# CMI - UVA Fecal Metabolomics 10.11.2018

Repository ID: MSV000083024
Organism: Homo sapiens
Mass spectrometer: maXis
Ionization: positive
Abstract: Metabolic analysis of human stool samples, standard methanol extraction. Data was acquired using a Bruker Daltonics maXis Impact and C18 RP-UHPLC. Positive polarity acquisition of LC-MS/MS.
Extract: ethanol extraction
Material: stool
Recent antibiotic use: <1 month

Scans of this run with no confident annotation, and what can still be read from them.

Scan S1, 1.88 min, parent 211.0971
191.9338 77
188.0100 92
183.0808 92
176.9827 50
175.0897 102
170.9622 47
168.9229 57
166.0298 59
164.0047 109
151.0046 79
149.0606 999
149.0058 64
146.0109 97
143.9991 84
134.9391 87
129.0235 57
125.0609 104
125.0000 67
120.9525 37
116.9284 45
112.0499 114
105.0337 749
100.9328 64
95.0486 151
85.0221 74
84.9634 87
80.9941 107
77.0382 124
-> Ion formula C11H15O4+; adduct and structure open. A better scan would help confirm this.

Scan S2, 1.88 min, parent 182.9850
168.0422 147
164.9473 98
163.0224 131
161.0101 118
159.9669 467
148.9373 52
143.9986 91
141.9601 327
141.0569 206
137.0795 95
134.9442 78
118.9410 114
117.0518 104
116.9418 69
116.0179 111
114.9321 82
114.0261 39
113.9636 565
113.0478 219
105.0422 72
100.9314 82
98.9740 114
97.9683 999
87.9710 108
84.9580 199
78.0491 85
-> Likely inorganic or metal-containing ion. Estimated probability 0.65.

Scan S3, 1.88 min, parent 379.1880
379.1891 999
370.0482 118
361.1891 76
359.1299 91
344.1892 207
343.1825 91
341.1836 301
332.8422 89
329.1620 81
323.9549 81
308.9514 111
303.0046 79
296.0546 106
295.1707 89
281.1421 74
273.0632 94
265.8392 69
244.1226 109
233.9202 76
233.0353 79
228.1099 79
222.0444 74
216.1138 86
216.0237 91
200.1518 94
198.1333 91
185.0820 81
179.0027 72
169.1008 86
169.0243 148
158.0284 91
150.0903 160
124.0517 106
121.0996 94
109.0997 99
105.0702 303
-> Low-mass fragments fit 169.1008 C13H13+, 169.0243 C6H5N2O4+, 105.0702 C8H9+. No formula scored well. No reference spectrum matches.

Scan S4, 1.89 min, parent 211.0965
200.0897 56
164.9866 70
158.9737 53
157.0826 29
151.0390 69 C8H7O3+
150.0712 69
149.1582 23
149.1294 62
149.0883 23
149.0603 999 C9H9O2+
141.0153 50
133.9966 52
131.0738 66
126.9917 47
121.0631 43
115.0048 26
112.0759 55
107.0398 62
106.0310 47
105.0332 759 C7H5O+
104.9135 39
99.0037 92
98.0613 42
85.9620 43
84.9585 141
77.0404 56
-> Likely formula C11H14O4 ([M+H]+, ion C11H15O4+). Estimated probability 0.86.
Ranked candidates for C11H14O4 [M+H]+: 0.39 2-(2-Hydroxyethoxy)ethyl benzoate, O=C(OCCOCCO)c1ccccc1; 0.04 2-(methoxymethoxy)ethyl benzoate, COCOCCOC(=O)c1ccccc1; 0.57 something else

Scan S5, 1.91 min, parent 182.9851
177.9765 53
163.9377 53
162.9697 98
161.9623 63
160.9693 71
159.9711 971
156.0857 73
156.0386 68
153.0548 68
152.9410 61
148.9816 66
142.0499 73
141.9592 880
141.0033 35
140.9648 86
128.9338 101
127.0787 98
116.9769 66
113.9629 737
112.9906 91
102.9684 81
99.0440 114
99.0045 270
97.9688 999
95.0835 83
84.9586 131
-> Likely inorganic or metal-containing ion. Estimated probability 0.80.

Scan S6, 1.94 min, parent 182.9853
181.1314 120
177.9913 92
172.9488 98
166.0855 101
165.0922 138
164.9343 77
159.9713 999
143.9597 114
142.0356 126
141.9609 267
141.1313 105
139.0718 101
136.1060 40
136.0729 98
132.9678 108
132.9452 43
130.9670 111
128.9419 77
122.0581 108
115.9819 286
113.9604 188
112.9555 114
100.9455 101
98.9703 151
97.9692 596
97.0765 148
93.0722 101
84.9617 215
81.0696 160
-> Likely inorganic or metal-containing ion. Estimated probability 0.65.

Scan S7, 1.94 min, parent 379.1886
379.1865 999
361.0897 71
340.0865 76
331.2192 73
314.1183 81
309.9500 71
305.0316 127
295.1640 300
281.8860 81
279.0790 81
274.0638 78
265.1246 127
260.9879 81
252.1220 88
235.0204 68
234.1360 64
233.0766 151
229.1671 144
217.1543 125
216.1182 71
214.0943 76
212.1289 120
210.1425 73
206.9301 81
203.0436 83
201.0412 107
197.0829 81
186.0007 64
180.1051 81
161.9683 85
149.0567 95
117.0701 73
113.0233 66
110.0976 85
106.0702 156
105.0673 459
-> Low-mass fragments fit 117.0701 C9H9+, 113.0233 C5H5O3+. No formula scored well. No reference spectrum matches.

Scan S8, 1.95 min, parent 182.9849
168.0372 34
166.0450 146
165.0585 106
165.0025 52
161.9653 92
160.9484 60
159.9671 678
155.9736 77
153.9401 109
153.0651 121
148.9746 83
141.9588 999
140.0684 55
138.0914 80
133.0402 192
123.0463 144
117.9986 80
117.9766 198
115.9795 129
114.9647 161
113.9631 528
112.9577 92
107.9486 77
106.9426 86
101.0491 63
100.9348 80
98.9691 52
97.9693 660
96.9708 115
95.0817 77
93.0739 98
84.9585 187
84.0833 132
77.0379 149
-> Likely inorganic or metal-containing ion. Estimated probability 0.65.

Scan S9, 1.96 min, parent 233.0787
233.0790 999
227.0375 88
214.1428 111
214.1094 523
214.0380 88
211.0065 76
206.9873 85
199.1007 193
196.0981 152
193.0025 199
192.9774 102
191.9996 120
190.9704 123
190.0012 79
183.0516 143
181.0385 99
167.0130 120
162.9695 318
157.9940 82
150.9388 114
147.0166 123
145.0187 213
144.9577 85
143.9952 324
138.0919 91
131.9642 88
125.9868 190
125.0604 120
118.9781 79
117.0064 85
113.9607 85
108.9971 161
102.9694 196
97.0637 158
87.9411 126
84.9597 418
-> Ion formula C11H14NaO4+; adduct and structure open. This ion alone may not settle the call. Some main peaks are unassigned, so the spectrum may be mixed.

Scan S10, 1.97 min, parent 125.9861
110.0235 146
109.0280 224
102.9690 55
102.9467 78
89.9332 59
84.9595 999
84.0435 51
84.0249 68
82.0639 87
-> Likely inorganic or metal-containing ion. A better scan would help confirm this. Estimated probability 0.78.

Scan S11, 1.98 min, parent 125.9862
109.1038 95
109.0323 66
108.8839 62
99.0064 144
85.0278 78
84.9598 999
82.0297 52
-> Likely inorganic or metal-containing ion. Estimated probability 0.80.

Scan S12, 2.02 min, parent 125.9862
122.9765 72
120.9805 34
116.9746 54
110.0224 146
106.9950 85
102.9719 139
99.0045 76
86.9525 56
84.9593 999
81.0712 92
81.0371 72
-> Likely calcium adduct ion: CaC3H4NO2+. Estimated probability 0.65.

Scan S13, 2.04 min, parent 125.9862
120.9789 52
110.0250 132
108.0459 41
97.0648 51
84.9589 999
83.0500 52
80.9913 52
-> Likely calcium adduct ion: CaC3H4NO2+. Estimated probability 0.65.

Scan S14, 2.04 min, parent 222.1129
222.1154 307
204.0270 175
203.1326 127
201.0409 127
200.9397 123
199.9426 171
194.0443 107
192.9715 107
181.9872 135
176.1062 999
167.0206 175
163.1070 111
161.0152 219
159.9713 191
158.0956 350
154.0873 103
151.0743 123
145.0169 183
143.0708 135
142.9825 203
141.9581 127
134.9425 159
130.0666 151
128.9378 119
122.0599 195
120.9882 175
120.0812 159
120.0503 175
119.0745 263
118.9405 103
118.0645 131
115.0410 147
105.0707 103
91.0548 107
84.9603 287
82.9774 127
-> Likely formula C12H15NO3 ([M+H]+, ion C12H16NO3+). Some main peaks are unassigned, so the spectrum may be mixed.

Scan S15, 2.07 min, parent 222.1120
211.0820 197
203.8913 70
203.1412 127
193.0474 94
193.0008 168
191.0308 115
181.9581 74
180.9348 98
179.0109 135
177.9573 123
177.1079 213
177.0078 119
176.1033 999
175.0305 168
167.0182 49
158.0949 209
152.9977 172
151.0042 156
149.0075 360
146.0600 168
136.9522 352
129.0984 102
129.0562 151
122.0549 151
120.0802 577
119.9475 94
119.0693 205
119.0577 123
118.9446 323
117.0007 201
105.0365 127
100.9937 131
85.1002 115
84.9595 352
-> Ion formula probably C12H16NO3+. A better scan would help confirm this. Some main peaks are unassigned, so the spectrum may be mixed.

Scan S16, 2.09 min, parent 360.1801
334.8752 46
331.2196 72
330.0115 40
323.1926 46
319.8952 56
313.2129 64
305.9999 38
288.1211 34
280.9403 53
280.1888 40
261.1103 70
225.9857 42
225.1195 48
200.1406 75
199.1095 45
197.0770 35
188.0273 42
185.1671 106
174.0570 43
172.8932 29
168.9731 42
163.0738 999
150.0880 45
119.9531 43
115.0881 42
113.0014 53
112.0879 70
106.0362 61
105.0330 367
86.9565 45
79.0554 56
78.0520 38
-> Ion formula C20H26NO5+; adduct and structure open. A better scan would help confirm this.
